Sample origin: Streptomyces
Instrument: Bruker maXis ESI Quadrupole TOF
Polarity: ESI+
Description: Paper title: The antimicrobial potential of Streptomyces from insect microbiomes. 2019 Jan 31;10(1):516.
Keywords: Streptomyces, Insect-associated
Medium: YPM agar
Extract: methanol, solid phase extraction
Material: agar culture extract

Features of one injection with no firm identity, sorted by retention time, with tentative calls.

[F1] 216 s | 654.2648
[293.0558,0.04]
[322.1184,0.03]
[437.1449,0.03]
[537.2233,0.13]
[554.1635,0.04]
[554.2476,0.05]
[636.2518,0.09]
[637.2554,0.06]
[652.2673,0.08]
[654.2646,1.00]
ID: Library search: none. No confident formula.

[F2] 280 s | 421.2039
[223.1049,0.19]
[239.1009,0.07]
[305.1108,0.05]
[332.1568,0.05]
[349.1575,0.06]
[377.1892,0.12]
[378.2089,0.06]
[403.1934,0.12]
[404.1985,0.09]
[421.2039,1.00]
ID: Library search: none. No confident formula. Mass differences fit H2O to 403.1934.

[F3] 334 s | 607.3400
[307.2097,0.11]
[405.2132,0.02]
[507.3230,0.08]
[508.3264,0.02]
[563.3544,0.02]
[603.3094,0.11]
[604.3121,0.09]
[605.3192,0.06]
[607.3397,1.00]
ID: Tentative composition C27H48N6NaO8+. This scan alone may not settle the call.

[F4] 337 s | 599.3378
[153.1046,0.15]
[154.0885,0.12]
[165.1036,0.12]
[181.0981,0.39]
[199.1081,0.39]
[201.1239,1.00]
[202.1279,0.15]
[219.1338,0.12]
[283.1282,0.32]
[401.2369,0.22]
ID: Ion C27H47N6O9+, likely [M+H]+ of C27H46N6O9; structure open. Class: Macrolactams. Confidence 0.88.
Structure candidates for C27H46N6O9 [M+H]+, most likely first: 15% O=C1CCC(=O)N(O)CCCCCNC(=O)CCC(=O)N(O)CCCCCNC(=O)CCC(=O)N(O)CCCC=CN1 (in silico) | 85% none of these
Peak assignments: 153.1046 = C8H13N2O+ | 154.0885 = C8H12NO2+ | 165.1036 = C9H13N2O+ | 181.0981 = C9H13N2O2+ | 199.1081 = C9H15N2O3+ | 201.1239 = C9H17N2O3+

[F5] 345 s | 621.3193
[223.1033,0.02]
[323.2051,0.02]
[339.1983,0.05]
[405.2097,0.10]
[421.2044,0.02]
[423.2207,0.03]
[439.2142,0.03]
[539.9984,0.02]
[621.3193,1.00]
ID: Ion C27H46N6NaO9+, likely [M+Na]+ of C27H46N6O9; structure open. This scan alone may not settle the call. Confidence 0.76.
Structure candidates for C27H46N6O9 [M+Na]+, most likely first: 13% O=C1C=CC(=O)N(O)CCCCCNC(=O)CCC(=O)N(O)CCCCCNC(=O)CCC(=O)N(O)CCCCCN1 (in silico) | 87% none of these
Peak assignments: 223.1033 = C6H15N4O5+ | 621.3193 = C27H46N6NaO9+ (precursor)

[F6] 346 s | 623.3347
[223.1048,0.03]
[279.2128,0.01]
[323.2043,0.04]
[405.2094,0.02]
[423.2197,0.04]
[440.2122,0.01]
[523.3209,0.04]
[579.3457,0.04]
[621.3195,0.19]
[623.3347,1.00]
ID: Ion C27H48N6NaO9+, likely [M+Na]+ of C27H48N6O9; structure open.

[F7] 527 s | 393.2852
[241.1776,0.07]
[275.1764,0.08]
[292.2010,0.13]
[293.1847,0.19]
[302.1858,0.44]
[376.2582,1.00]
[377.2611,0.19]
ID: Tentatively CC(C)(C)C(=O)Nc1cc(NC(=O)C(C)(C)C)cc(NC(=O)C(C)(C)C)c1 (C21H33N3O3, [M+NH4]+). Class: Benzene and substituted derivatives. Confidence 0.66.
Structure candidates for C21H33N3O3 [M+NH4]+, most likely first: 66% CC(C)(C)C(=O)Nc1cc(NC(=O)C(C)(C)C)cc(NC(=O)C(C)(C)C)c1 | 5% N-[3,5-bis(2-methylbutanoylamino)phenyl]-2-methylbutanamide, CCC(C)C(=O)Nc1cc(NC(=O)C(C)CC)cc(NC(=O)C(C)CC)c1 | 29% none of these
Peak assignments: 275.1764 = C16H23N2O2+ | 292.2010 = C16H26N3O2+ | 293.1847 = C16H25N2O3+ | 376.2582 = C21H34N3O3+ (NH3 lost)

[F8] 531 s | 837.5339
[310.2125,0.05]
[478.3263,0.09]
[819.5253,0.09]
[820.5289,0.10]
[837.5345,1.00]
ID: Tentative composition C47H73N4O9+. Confidence 0.53.
Structure candidates for C47H72N4O9 [M+H]+, most likely first: 33% CC(=CCC(O)CC1CCCN1C(=N)N)C(O)CC=CC(O)C(C)C=CC(O)CC=C(C)C(O)C(C)C=CC1C(C)=CC2C(O)CCCC2C1(C)C(=O)C1C(=O)CNC1=O | 67% none of these
Peak assignments: 310.2125 = C16H28N3O3+ | 478.3263 = C26H44N3O5+ | 819.5253 = C47H71N4O8+ (H2O lost) | 837.5345 = C47H73N4O9+ (precursor)

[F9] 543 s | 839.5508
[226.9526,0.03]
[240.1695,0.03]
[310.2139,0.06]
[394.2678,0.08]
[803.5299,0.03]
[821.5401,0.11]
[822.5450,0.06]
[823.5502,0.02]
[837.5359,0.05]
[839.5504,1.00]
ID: Ion C47H75N4O9+, likely [M+H]+ of C47H74N4O9; structure open. Confidence 0.86.
Structure candidates for C47H74N4O9 [M+H]+, most likely first: 48% CC(=CCC(O)CC1CCCN1C(=N)N)C(O)CC=CC(O)C(C)C=CC(O)CC=C(C)C(O)C(C)CCC1C(C)=CC2C(O)CCCC2C1(C)C(O)=C1C(=O)CNC1=O | 16% CC(=CCC(O)CC1CCCN1C(=N)N)C(O)CC=CC(O)C(C)C=CC(O)CC=C(C)C(O)C(C)CCC1C(C)=CC2CC(O)CCC2C1(C)C(O)=C1C(=O)CNC1=O | 36% none of these
Peak assignments: 240.1695 = C12H22N3O2+ | 803.5299 = C47H71N4O7+ (2 H2O lost) | 821.5401 = C47H73N4O8+ (H2O lost) | 839.5504 = C47H75N4O9+ (precursor)

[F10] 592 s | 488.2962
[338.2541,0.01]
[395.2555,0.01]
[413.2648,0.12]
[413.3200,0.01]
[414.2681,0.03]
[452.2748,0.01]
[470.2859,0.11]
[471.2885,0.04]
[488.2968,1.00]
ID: Likely glycocholic acid, CC(CCC(=O)NCC(=O)O)C1CCC2C3C(O)CC4CC(O)CCC4(C)C3CC(O)C12C or a close isomer (C26H43NO6, [M+Na]+). Class: Steroids and steroid derivatives. Confidence 0.81.
Structure candidates for C26H43NO6 [M+Na]+, most likely first: 39% glycocholic acid, CC(CCC(=O)NCC(=O)O)C1CCC2C3C(O)CC4CC(O)CCC4(C)C3CC(O)C12C | 11% CC(CCC(=O)NCC(=O)O)C1CCC2C3CC(O)C4CC(O)CCC4(C)C3CC(O)C12C | 5% CC(CCC(=O)NCC(=O)O)C1CCC2C3(O)CCC4CC(O)CCC4(C)C3CC(O)C12C | 45% none of these
Peak assignments: 338.2541 = C16H36NO6+ | 413.2648 = C24H38NaO4+ (C2H5NO2 lost) | 470.2859 = C26H41NNaO5+ (H2O lost) | 488.2968 = C26H43NNaO6+ (precursor)

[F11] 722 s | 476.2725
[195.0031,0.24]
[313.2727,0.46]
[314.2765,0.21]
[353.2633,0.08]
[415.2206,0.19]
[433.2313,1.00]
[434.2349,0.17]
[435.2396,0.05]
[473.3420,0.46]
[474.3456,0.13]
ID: Tentatively the lipid LPE 16:0 (C21H44NO7P, [M+Na]+). Confidence 0.58.
Peak assignments: 195.0031 = C3H9NaO6P+ | 313.2727 = C19H37O3+ | 415.2206 = C19H37NaO6P+ (C2H7NO lost) | 433.2313 = C19H39NaO7P+ (C2H5N lost)

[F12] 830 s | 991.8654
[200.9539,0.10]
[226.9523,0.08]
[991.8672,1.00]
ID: Reads as siloxane background ion. This scan alone may not settle the call. Confidence 0.93.

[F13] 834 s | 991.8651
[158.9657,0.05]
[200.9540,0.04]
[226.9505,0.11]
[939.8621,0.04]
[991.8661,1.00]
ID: Reads as siloxane background ion. This scan alone may not settle the call. Confidence 0.93.

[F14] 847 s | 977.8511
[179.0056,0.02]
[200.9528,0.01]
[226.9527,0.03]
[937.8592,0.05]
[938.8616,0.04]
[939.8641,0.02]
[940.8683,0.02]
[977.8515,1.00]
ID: Reads as siloxane background ion. This scan alone may not settle the call. Confidence 0.93.

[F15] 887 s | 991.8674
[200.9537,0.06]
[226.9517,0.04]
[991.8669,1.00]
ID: Reads as siloxane background ion. This scan alone may not settle the call. Confidence 0.93.

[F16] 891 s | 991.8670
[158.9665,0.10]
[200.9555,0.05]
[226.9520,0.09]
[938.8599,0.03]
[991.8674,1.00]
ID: Reads as siloxane background ion. This scan alone may not settle the call. Confidence 0.93.

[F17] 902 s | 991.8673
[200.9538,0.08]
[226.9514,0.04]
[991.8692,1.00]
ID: Reads as siloxane background ion. This scan alone may not settle the call. Confidence 0.93.

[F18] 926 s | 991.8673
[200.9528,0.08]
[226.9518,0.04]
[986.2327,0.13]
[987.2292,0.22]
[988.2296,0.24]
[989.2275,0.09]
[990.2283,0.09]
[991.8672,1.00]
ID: Reads as siloxane background ion. This scan alone may not settle the call. Confidence 0.93.
